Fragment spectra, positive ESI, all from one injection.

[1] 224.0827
mz 115.0557 intens 142; mz 125.0147 intens 999 C7H6Cl+ chlorobenzyl; mz 127.0139 intens 150; mz 128.0613 intens 85; mz 129.0706 intens 89 C10H9+ (C2H6ClNO lost); mz 141.0086 intens 119 C7H6ClO+ (C5H9N lost); mz 143.0715 intens 112; mz 144.0952 intens 232; mz 148.9984 intens 110; mz 149.0241 intens 178; mz 151.0325 intens 95; mz 153.0710 intens 100; mz 154.0754 intens 108; mz 163.0317 intens 127 C10H8Cl+ (C2H7NO lost); mz 165.0083 intens 77; mz 165.0314 intens 135; mz 179.0615 intens 323 C11H12Cl+ (CH3NO lost); mz 180.0680 intens 84; mz 181.0528 intens 85; mz 189.0449 intens 94 C12H10Cl+ (H2O + NH3 lost); mz 207.0601 intens 222; mz 209.0508 intens 106
-> Best structure, with high confidence: Norketamine, NC1(c2ccccc2Cl)CCCCC1=O (C12H14ClNO, [M+H]+). This scan alone may not settle the call. (p = 0.90). It comes off at 0.1 min.
Candidates for C12H14ClNO [M+H]+, with the chance of each: 0.90 Norketamine, NC1(c2ccccc2Cl)CCCCC1=O; 0.10 something else

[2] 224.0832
mz 115.0569 intens 76; mz 116.0652 intens 74; mz 125.0159 intens 999 C7H6Cl+ (C5H9NO lost); mz 127.0128 intens 183; mz 129.0671 intens 120; mz 138.9876 intens 52; mz 142.0604 intens 49; mz 143.0036 intens 61; mz 144.0593 intens 52; mz 149.0201 intens 118; mz 151.0294 intens 97 C9H8Cl+ (C3H7NO lost); mz 153.0617 intens 78; mz 154.0819 intens 124; mz 163.0320 intens 149 C10H8Cl+ (C2H7NO lost); mz 171.0695 intens 51; mz 179.0382 intens 52; mz 179.0632 intens 185 C11H12Cl+ (CH3NO lost); mz 189.0487 intens 53; mz 194.1100 intens 50; mz 206.0696 intens 57; mz 207.0558 intens 81 C12H12ClO+ (NH3 lost); mz 209.0437 intens 56
-> Tentative composition C12H15ClNO+. This scan alone may not settle the call. (p = 0.89). It comes off at 1.2 min.

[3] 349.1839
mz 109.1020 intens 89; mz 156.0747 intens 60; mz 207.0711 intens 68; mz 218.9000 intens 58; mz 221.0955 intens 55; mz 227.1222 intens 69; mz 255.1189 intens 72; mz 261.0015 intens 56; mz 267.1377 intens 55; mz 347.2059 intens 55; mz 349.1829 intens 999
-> Tentative composition C14H30NaO8+. Another ion of the same compound would help confirm this. It comes off at 2.5 min.

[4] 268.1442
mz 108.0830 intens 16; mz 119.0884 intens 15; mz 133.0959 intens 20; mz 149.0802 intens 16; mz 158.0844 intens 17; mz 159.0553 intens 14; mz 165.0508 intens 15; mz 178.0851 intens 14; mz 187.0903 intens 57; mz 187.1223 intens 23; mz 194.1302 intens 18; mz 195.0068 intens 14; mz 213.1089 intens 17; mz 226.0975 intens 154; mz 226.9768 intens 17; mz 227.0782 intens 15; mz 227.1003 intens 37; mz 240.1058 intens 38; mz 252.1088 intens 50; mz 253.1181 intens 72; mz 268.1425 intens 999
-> Tentative composition C16H18N3O+. It comes off at 2.6 min.

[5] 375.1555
mz 185.1092 intens 114; mz 199.0946 intens 116 C10H15O4+ (C9H8N2O2 lost); mz 199.1218 intens 404 C13H15N2+ (C6H8O6 lost); mz 200.0897 intens 142 C9H14NO4+ (C10H9NO2 lost); mz 213.1013 intens 131 C13H13N2O+ (C6H10O5 lost); mz 227.1167 intens 361 C14H15N2O+ (C5H8O5 lost); mz 240.0949 intens 90; mz 241.0995 intens 288; mz 242.0952 intens 101 C18H12N+ (CH11NO6 lost); mz 255.0735 intens 148; mz 255.1124 intens 999 C15H15N2O2+ (C4H8O4 lost); mz 271.1096 intens 93 C15H15N2O3+ (C4H8O3 lost); mz 273.1226 intens 749 C15H17N2O3+ (C4H6O3 lost); mz 274.1051 intens 103 C15H16NO4+ (C4H7NO2 lost); mz 274.1228 intens 120; mz 283.1061 intens 388 C16H15N2O3+ (C3H8O3 lost); mz 287.1359 intens 617; mz 288.1486 intens 171; mz 297.1192 intens 96; mz 301.1192 intens 331 C16H17N2O4+ (C3H6O2 lost); mz 313.1086 intens 103 C18H17O5+ (CH6N2O lost); mz 315.1311 intens 201 C17H19N2O4+ (C2H4O2 lost)
-> Likely formula C19H22N2O6 ([M+H]+, ion C19H23N2O6+). (p = 0.82). It comes off at 3.5 min.

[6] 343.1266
mz 137.0479 intens 77; mz 145.1055 intens 59; mz 148.0375 intens 53; mz 153.0632 intens 95; mz 159.1260 intens 58; mz 160.0379 intens 53 C9H6NO2+ (C9H13NO3 lost); mz 173.1297 intens 55; mz 176.9996 intens 56; mz 206.0747 intens 53; mz 216.1162 intens 62; mz 225.0993 intens 87; mz 241.0054 intens 66; mz 241.0961 intens 999 C14H13N2O2+ (C4H6O3 lost); mz 242.0478 intens 60; mz 242.1033 intens 197; mz 267.1210 intens 183; mz 269.0901 intens 225 C15H13N2O3+ (C3H6O2 lost); mz 270.0820 intens 79; mz 299.1323 intens 67; mz 311.0978 intens 95; mz 313.1125 intens 99; mz 327.0657 intens 90
-> Likely formula C18H18N2O5 ([M+H]+, ion C18H19N2O5+). This scan alone may not settle the call. (p = 0.75). It comes off at 3.6 min.
Candidates for C18H18N2O5 [M+H]+, with the chance of each: 0.06 COC(=O)C1=C(N)N(C)c2ccccc2C12C(=O)OC(C)=C2C(C)=O; 0.05 COC(=O)C1=C(N)OC(C)=C(C(C)=O)C12C(=O)N(C)c1ccccc12; 0.89 something else

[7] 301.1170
mz 185.1062 intens 60 C12H13N2+ (C4H4O4 lost); mz 197.0710 intens 52 C12H9N2O+ (C4H8O3 lost); mz 198.0785 intens 187; mz 199.0892 intens 65; mz 209.1055 intens 59 C14H13N2+ (C2H4O4 lost); mz 210.0930 intens 79; mz 211.0857 intens 55 C13H11N2O+ (C3H6O3 lost); mz 212.0927 intens 155 C10H14NO4+ (C6H3N lost); mz 213.1034 intens 371 C13H13N2O+ (C3H4O3 lost); mz 214.1041 intens 50; mz 225.0643 intens 159 C13H9N2O2+ (C3H8O2 lost); mz 226.0733 intens 594; mz 227.0790 intens 113; mz 227.1174 intens 188 C14H15N2O+ (C2H2O3 lost); mz 229.0942 intens 139; mz 239.0802 intens 50 C14H11N2O2+ (C2H6O2 lost); mz 240.0891 intens 264; mz 241.0959 intens 999 C14H13N2O2+ (C2H4O2 lost); mz 242.0989 intens 197; mz 255.1113 intens 250 C15H15N2O2+ (CH2O2 lost); mz 256.1157 intens 69; mz 283.1093 intens 68 C16H15N2O3+ (H2O lost)
-> Likely formula C16H16N2O4 ([M+H]+, ion C16H17N2O4+). (p = 0.77). It comes off at 3.7 min.

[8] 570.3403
mz 104.0910 intens 80; mz 104.1078 intens 109 C5H14NO+; mz 133.1012 intens 118 C10H13+; mz 141.0977 intens 55; mz 184.0015 intens 72; mz 184.0733 intens 999 C5H15NO4P+; mz 206.0300 intens 62 C6H8NO7+; mz 229.1375 intens 54; mz 247.0379 intens 54; mz 255.2209 intens 68; mz 258.1119 intens 61; mz 301.0705 intens 56; mz 301.1204 intens 58; mz 331.2156 intens 84; mz 412.2140 intens 90; mz 465.0695 intens 52; mz 552.2520 intens 55; mz 552.3539 intens 56; mz 568.3561 intens 51
-> Tentatively the lipid LPC 18:1;O3 (C26H52NO10P, [M+H]+). This scan alone may not settle the call. (p = 0.87). It comes off at 3.9 min.

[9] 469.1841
mz 115.0404 intens 98; mz 123.0800 intens 69 C8H11O+; mz 133.0641 intens 65 C9H9O+; mz 141.0209 intens 65; mz 145.1061 intens 77; mz 159.1158 intens 73 C12H15+; mz 171.1211 intens 92; mz 177.0008 intens 73 C3H6NaO7+; mz 181.0096 intens 119 C6H6NaO5+; mz 184.0721 intens 67; mz 199.0215 intens 999 C6H8NaO6+; mz 200.0234 intens 99; mz 211.1460 intens 70; mz 214.9833 intens 80; mz 225.1661 intens 73; mz 253.1568 intens 110; mz 293.1500 intens 144 C18H22NaO2+ (C6H8O6 lost); mz 295.2017 intens 71; mz 305.1181 intens 80 C11H22NaO8+ (C13H8 lost); mz 311.1556 intens 97; mz 319.2297 intens 90; mz 337.2377 intens 101
-> Likely formula C24H30O8 ([M+Na]+, ion C24H30NaO8+). This scan alone may not settle the call. (p = 0.73). It comes off at 4.0 min.
Candidates for C24H30O8 [M+Na]+, with the chance of each: 0.29 Estrone-3-(beta-D-glucuronide), CC12CCC3c4ccc(OC5OC(C(=O)O)C(O)C(O)C5O)cc4CCC3C1CCC2=O; 0.71 something else

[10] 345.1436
mz 153.0724 intens 48; mz 182.0595 intens 54 C12H8NO+ (C6H13NO4 lost); mz 184.1096 intens 58; mz 210.0913 intens 50 C14H12NO+ (C4H9NO4 lost); mz 211.0820 intens 66; mz 212.1045 intens 140; mz 225.0981 intens 55; mz 227.1189 intens 174 C14H15N2O+ (C4H6O4 lost); mz 238.0815 intens 87; mz 240.0867 intens 114 C11H14NO5+ (C7H7N lost); mz 241.0947 intens 220; mz 253.1030 intens 113; mz 255.0531 intens 82; mz 255.1126 intens 999 C15H15N2O2+ (C3H6O3 lost); mz 256.1118 intens 99; mz 266.0809 intens 107 C16H12NO3+ (C2H9NO2 lost); mz 268.0878 intens 124; mz 271.1055 intens 85 C15H15N2O3+ (C3H6O2 lost); mz 283.1045 intens 174; mz 285.1200 intens 95; mz 287.0715 intens 48; mz 327.0821 intens 102
-> Likely formula C18H20N2O5 ([M+H]+, ion C18H21N2O5+). (p = 0.79). It comes off at 4.1 min.

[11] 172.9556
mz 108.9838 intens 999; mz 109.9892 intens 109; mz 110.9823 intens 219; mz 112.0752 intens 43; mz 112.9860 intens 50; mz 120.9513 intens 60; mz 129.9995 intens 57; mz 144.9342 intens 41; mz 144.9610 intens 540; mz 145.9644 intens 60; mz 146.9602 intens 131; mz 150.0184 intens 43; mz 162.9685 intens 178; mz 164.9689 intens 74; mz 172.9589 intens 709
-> Reads as inorganic or metal-containing ion. (p = 0.80). It comes off at 4.2 min.

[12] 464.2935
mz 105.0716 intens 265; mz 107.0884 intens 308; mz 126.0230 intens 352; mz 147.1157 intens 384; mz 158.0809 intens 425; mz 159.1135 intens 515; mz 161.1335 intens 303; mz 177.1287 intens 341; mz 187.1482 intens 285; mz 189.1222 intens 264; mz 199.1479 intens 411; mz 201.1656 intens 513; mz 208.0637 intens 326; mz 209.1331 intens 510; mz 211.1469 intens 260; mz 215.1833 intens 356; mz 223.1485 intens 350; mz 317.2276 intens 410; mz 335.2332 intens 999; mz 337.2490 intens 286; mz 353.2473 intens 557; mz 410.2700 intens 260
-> Formula candidates: C25H42N3O3S+ (96% of fragment height). It comes off at 4.4 min.

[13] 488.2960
mz 145.1011 intens 14 C11H13+; mz 147.1163 intens 15 C11H15+; mz 159.1152 intens 21; mz 185.1292 intens 14; mz 199.1446 intens 16; mz 319.2450 intens 21 C17H35O5+ (C9H8NNaO lost); mz 337.2522 intens 71; mz 338.2559 intens 26; mz 355.2589 intens 30 C22H36NaO2+ (C4H7NO4 lost); mz 356.2635 intens 17; mz 412.2800 intens 36 C24H39NNaO3+ (C2H4O3 lost); mz 413.2675 intens 49; mz 430.2930 intens 34; mz 431.2835 intens 32; mz 442.2611 intens 22; mz 460.2742 intens 40; mz 461.2818 intens 19; mz 468.2386 intens 40; mz 469.2451 intens 17; mz 470.2843 intens 15 C26H41NNaO5+ (H2O lost); mz 486.2516 intens 84; mz 488.2962 intens 999 precursor
-> Composition C26H43NNaO6+; not identified further. Likely class: Steroids and steroid derivatives. (p = 0.93). It comes off at 4.4 min.

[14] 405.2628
mz 107.0880 intens 28; mz 161.0920 intens 28; mz 163.1119 intens 30; mz 175.0802 intens 25; mz 175.1150 intens 52; mz 213.1292 intens 48; mz 268.1313 intens 29; mz 268.1842 intens 373; mz 269.1801 intens 144; mz 286.1956 intens 26; mz 287.1863 intens 27; mz 341.2333 intens 29; mz 345.1979 intens 26; mz 352.2404 intens 33; mz 369.1411 intens 31; mz 369.2396 intens 999 C24H33O3+ (2 H2O lost); mz 370.2448 intens 306; mz 371.2436 intens 45; mz 387.1660 intens 36; mz 387.2511 intens 424 C24H35O4+ (H2O lost); mz 388.2533 intens 62; mz 405.2605 intens 138 precursor
-> Likely formula C24H36O5 ([M+H]+, ion C24H37O5+). Likely class: Steroids and steroid derivatives. (p = 0.80). It comes off at 4.5 min.

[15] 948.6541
mz 319.2409 intens 29; mz 337.2514 intens 141 C24H33O+; mz 338.2554 intens 34; mz 412.2828 intens 888; mz 413.2857 intens 287; mz 414.2904 intens 38; mz 430.2936 intens 972; mz 431.2985 intens 259; mz 432.2998 intens 46; mz 448.3045 intens 450; mz 449.3065 intens 149; mz 450.3118 intens 24; mz 466.3143 intens 999; mz 467.3190 intens 296; mz 468.3227 intens 53; mz 483.3420 intens 39; mz 488.2975 intens 638; mz 489.2997 intens 19; mz 504.2614 intens 70; mz 505.2684 intens 27; mz 931.6272 intens 44 C52H87N2O12+ (NH3 lost); mz 932.6372 intens 27
-> Tentative composition C52H90N3O12+. Another ion of the same compound would help confirm this. (p = 0.70). It comes off at 4.6 min.

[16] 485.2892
mz 133.1043 intens 58; mz 147.1158 intens 62 C11H15+; mz 158.0836 intens 153; mz 159.1167 intens 67 C12H15+; mz 185.1310 intens 56; mz 199.1502 intens 87; mz 209.1337 intens 125 C16H17+; mz 211.1489 intens 81 C16H19+; mz 213.1574 intens 106; mz 227.1452 intens 117; mz 227.1822 intens 57; mz 241.1907 intens 70; mz 319.2425 intens 257 C24H31+ (C3H11NaO6 lost); mz 337.2497 intens 662; mz 338.2486 intens 126; mz 339.2635 intens 104 C22H36NaO+ (C5H6O5 lost); mz 412.2821 intens 999; mz 413.2800 intens 442; mz 414.2881 intens 150; mz 430.2910 intens 289; mz 431.2943 intens 110; mz 470.2802 intens 141
-> Tentative composition C27H42NaO6+. Another ion of the same compound would help confirm this. (p = 0.55). It comes off at 4.6 min.

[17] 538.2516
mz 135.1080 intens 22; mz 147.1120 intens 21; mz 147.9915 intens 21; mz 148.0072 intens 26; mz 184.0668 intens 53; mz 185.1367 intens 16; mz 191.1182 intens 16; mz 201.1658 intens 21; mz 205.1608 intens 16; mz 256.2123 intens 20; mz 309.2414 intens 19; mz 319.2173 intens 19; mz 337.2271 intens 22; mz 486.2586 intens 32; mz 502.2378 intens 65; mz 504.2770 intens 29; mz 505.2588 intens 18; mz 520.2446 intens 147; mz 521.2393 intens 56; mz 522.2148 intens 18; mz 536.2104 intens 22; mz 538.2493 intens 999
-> Losses from the precursor: H2O to 520.2446. It comes off at 4.7 min.

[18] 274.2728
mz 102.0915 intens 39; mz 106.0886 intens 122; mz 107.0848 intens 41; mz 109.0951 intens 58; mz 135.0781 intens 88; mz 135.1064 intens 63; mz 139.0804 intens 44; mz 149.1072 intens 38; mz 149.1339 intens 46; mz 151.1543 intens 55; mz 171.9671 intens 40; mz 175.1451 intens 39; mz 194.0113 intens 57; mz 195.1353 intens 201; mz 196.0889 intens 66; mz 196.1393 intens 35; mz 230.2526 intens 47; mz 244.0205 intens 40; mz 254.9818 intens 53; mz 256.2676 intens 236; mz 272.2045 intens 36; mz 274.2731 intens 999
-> Tentative composition C16H36NO2+. It comes off at 4.8 min.

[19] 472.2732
mz 121.1003 intens 125 C9H13+; mz 126.0192 intens 363 C5H4NO3+; mz 135.1224 intens 127; mz 147.1176 intens 131 C11H15+; mz 159.1201 intens 127 C9H19S+; mz 175.1132 intens 155 C9H19OS+; mz 179.1460 intens 111; mz 191.1395 intens 160; mz 208.0643 intens 999 C7H14NO4S+; mz 209.0632 intens 128 C11H13O2S+; mz 229.1991 intens 118 C14H29S+; mz 251.1795 intens 106 C19H23+; mz 269.2205 intens 106; mz 293.2267 intens 139; mz 304.1580 intens 196 C14H26NO4S+ (C10H16O2 lost); mz 311.2357 intens 273 C22H31O+ (C2H11NO5S lost); mz 312.2383 intens 122; mz 329.2481 intens 383; mz 330.2533 intens 140; mz 454.2614 intens 303 C24H40NO5S+ (H2O lost); mz 470.2256 intens 131; mz 470.2745 intens 154
-> Tentative composition C24H42NO6S+. (p = 0.58). It comes off at 4.8 min.

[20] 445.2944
mz 119.0854 intens 92 C9H11+; mz 125.0265 intens 146; mz 133.1012 intens 93 C10H13+; mz 135.1185 intens 156; mz 145.1029 intens 87; mz 147.1176 intens 164 C11H15+; mz 149.1346 intens 125; mz 153.0566 intens 246; mz 155.0697 intens 218 C8H11O3+; mz 159.1167 intens 252 C12H15+; mz 161.1304 intens 290; mz 173.1334 intens 234 C13H17+; mz 175.1492 intens 147 C13H19+; mz 187.1485 intens 97 C14H19+; mz 199.1494 intens 134 C15H19+; mz 213.1630 intens 124 C16H21+; mz 247.1334 intens 154 C15H19O3+ (C12H22O2 lost); mz 255.2084 intens 999 C19H27+ (C8H14O5 lost); mz 256.2144 intens 184; mz 337.2539 intens 117 C24H33O+ (C3H8O4 lost); mz 355.2560 intens 116; mz 409.2743 intens 278 C27H37O3+ (2 H2O lost)
-> Likely formula C27H40O5 ([M+H]+, ion C27H41O5+). (p = 0.83). It comes off at 4.9 min.
Candidates for C27H40O5 [M+H]+, with the chance of each: 0.15 Cc1c(O)cc(C(C)C2CCC3C4C(O)CC5CC(O)CCC5(C)C4CCC23C)oc1=O (in silico); 0.05 Cc1c(O)cc(C(C)C2CCC3C4CC(O)C5CC(O)CCC5(C)C4CCC23C)oc1=O (in silico); 0.80 something else

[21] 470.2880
mz 135.1155 intens 27; mz 145.1009 intens 38 C11H13+; mz 159.1166 intens 70 C12H15+; mz 161.1294 intens 56; mz 162.1423 intens 24; mz 177.1281 intens 35 C12H17O+; mz 187.1458 intens 27; mz 199.1473 intens 22 C15H19+; mz 201.1577 intens 26; mz 213.1637 intens 39 C16H21+; mz 215.1813 intens 23; mz 245.0795 intens 173; mz 246.0694 intens 40; mz 319.2381 intens 26; mz 395.2490 intens 49; mz 395.2901 intens 26 C25H40NaO2+ (CHNO3 lost); mz 413.2285 intens 26 C23H34NaO5+ (C3H7N lost); mz 413.2927 intens 60; mz 414.3078 intens 52; mz 452.2744 intens 61 C26H39NNaO4+ (H2O lost); mz 453.2746 intens 40; mz 470.2858 intens 999 precursor
-> Tentative composition C26H41NNaO5+. This scan alone may not settle the call. (p = 0.87). It comes off at 4.9 min.

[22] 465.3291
mz 145.1021 intens 68 C11H13+; mz 147.1172 intens 109 C11H15+; mz 149.0248 intens 131; mz 159.1175 intens 149 C12H15+; mz 161.1319 intens 76 C12H17+; mz 173.1345 intens 69; mz 177.0541 intens 86 C10H9O3+; mz 178.0591 intens 62; mz 185.1314 intens 69 C14H17+; mz 199.1454 intens 67 C10H19N2O2+; mz 201.1633 intens 65 C15H21+; mz 211.1474 intens 69 C16H19+; mz 213.1630 intens 121 C16H21+; mz 229.1584 intens 70 C16H21O+; mz 245.0768 intens 999; mz 246.0798 intens 90; mz 319.2417 intens 89 C24H31+ (C2H14N2O5 lost); mz 337.2526 intens 234 C24H33O+ (C2H12N2O4 lost); mz 412.2840 intens 173 C26H38NO3+ (2 H2O + NH3 lost); mz 413.2978 intens 120 C22H41N2O5+ (C4H4 lost); mz 414.3014 intens 73; mz 430.2838 intens 60
-> Tentative composition C26H45N2O5+. Another ion of the same compound would help confirm this. (p = 0.87). It comes off at 4.9 min.

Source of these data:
Source given for the study: animalia
Instrument: maXis
Preparation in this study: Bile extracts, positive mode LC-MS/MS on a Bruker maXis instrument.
Material: bile
Method: positive mode LC-MS/MS, maXis
Study: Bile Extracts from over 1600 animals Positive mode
